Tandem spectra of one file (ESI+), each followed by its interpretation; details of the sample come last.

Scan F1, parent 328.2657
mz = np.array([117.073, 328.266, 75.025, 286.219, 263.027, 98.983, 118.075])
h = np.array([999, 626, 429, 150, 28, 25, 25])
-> Precursor loses C3H6 to 286.219. Ranked ion formulas (unconfirmed): C19H38NOS+ (81% of fragment height). Observed at 284 s.

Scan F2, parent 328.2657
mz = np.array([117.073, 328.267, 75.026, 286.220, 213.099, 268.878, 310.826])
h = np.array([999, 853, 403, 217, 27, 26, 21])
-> Precursor loses C3H6 to 286.220. Ranked ion formulas (unconfirmed): C19H38NOS+ (70% of fragment height). Observed at 282 s.

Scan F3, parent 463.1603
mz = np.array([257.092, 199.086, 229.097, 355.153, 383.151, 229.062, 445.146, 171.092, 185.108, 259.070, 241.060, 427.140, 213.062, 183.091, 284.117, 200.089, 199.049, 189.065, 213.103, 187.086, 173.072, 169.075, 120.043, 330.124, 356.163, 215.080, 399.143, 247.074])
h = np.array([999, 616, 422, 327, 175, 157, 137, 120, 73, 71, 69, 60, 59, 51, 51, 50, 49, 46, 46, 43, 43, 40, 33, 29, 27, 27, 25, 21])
ann = ["C14H13N2O3+", "C12H11N2O+", "C13H13N2O2+", "", "", "C12H9N2O3+", "", "C11H11N2+", "C12H13N2+", "C13H11N2O4+", "C13H9N2O3+", "C24H19N4O4+", "C7H9N4O4+", "C12H11N2+", "C19H14N3+", "", "C11H7N2O2+", "C10H9N2O2+", "C13H13N2O+", "C11H11N2O+", "", "", "", "", "", "", "", ""]
-> C24H23N4O6+; most likely C24H22N4O6 as [M+H]+. No structure assigned. Confidence 0.85. Observed at 283 s.
Candidates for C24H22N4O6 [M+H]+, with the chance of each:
CC(=O)c1nc2ccccc2c(=O)n1C(CC1(O)c2ccccc2N2C(=O)C(C)NC21)C(=O)O (in silico): 0.11
CC1NC2N(C1=O)c1ccccc1C21CC(n2c(C(O)CO)nc3ccccc3c2=O)C(=O)O1 (in silico): 0.06
none of these: 0.83

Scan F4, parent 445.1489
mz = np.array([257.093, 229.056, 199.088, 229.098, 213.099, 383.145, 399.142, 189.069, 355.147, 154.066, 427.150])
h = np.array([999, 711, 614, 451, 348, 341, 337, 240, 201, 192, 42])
ann = ["C14H13N2O3+", "C7H9N4O5+", "", "C13H13N2O2+", "C8H13N4O3+", "", "C23H19N4O3+", "C15H9+", "", "", ""]
-> Tentative composition C24H21N4O5+. This scan alone may not settle the call. Confidence 0.73. Observed at 283 s.

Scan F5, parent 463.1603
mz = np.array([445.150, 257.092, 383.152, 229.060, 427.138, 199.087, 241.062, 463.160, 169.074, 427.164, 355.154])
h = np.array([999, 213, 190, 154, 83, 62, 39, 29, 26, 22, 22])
ann = ["C24H21N4O5+", "C14H13N2O3+", "C23H19N4O2+", "C12H9N2O3+", "C24H19N4O4+", "C12H11N2O+", "", "C24H23N4O6+ (precursor)", "", "", ""]
-> C24H23N4O6+; most likely C24H22N4O6 as [M+H]+. No structure assigned. Confidence 0.72. Observed at 283 s.

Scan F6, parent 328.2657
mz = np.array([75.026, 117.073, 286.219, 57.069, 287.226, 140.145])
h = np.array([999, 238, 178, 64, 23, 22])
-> Precursor loses C3H6 to 286.219. Ranked ion formulas (unconfirmed): C19H38NOS+ (75% of fragment height). Observed at 284 s.

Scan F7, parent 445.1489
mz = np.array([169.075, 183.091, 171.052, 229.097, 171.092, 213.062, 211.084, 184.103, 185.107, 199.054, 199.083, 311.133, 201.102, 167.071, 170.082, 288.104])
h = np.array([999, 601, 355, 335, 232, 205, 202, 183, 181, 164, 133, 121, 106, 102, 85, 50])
ann = ["C11H9N2+", "C12H11N2+", "C5H7N4O3+", "C13H13N2O2+", "C11H11N2+", "C7H9N4O4+", "C10H13NO4+•", "", "C12H13N2+", "", "C7H11N4O3+", "", "C12H13N2O+", "C9H11O3+", "C8H12NO3+", ""]
-> C24H21N4O5+; most likely C24H20N4O5 as [M+H]+. No structure assigned. Confidence 0.77. Observed at 283 s.
Candidates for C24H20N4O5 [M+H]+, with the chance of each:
CC(=O)N1C(C)C(=O)N2c3ccccc3C3(CC(n4cnc5ccccc5c4=O)C(=O)O3)C21: 0.10
CC(=O)c1nc2ccccc2c(=O)n1C1CC2(OC1=O)c1ccccc1N1C(=O)C(C)NC12 (in silico): 0.07
none of these: 0.83

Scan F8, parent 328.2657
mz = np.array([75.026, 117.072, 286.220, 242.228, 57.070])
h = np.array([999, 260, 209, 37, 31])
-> Precursor loses C3H6 to 286.220. Ranked ion formulas (unconfirmed): C19H38NOS+ (83% of fragment height). Top candidate: [M+H]+ of C19H37NOS. Assuming C19H38NOS+: main product ions: 286.220 C16H32NOS+, 117.072 C6H13S+, 75.026 C3H7S+. Observed at 282 s.

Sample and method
Organism or sample type: Penicillium atrosanguineum
Mass spectrometer: 6545 Q-TOF LC/MS
Preparation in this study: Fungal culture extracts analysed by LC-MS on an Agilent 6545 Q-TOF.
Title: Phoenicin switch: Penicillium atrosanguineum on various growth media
Keywords: Penicillium, atrosanguineum, carbon-sources
Accession: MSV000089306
